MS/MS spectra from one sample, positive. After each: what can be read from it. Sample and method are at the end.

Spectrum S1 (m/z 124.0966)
m/z 107.0701 intensiteit 100 <C4H11O3+>
m/z 124.0969 intensiteit 94 <C4H14NO3+ precursor>
m/z 114.0431 intensiteit 16
m/z 88.0205 intensiteit 13
m/z 107.0992 intensiteit 11
m/z 89.0593 intensiteit 10 <C4H9O2+>
m/z 105.9537 intensiteit 9
m/z 108.9330 intensiteit 5
m/z 108.0682 intensiteit 2
Call: Tentative composition C4H14NO3+. It comes off at 0.8 min.
Possible structures for C4H10O3 [M+NH4]+ (probability): 27% Diethylene glycol, OCCOCCO | 73% something else

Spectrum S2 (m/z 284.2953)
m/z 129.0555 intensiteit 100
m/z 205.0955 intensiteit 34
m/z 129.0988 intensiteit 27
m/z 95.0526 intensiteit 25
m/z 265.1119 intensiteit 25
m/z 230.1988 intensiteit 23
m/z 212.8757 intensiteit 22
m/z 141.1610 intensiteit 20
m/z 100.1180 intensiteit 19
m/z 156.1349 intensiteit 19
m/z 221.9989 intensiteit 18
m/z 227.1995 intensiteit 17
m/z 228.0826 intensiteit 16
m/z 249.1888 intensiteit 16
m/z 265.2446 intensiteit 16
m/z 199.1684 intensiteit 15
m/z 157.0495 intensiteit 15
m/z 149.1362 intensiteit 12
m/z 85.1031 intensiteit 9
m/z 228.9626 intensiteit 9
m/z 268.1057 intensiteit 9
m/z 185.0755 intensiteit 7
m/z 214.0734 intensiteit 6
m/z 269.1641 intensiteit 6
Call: Tentative composition C18H38NO+. Much of the strong signal is not assigned to this ion. It comes off at 0.9 min.

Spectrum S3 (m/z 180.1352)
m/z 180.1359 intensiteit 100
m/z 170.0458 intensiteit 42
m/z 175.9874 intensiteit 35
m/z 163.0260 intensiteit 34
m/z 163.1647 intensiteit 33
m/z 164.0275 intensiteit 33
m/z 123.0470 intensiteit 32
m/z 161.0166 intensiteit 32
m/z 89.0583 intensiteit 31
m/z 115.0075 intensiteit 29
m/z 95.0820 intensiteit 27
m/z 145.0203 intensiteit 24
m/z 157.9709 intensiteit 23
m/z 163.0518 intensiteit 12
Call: Tentative composition C9H19NNaO+. This ion alone may not settle the call. Much of the strong signal is not assigned to this ion. It comes off at 0.9 min.

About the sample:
Instrument: maXis
Sample metadata: run type: blank; method: C18 reverse phase, ESI positive, maXis
Data set: Shiseido skin samples
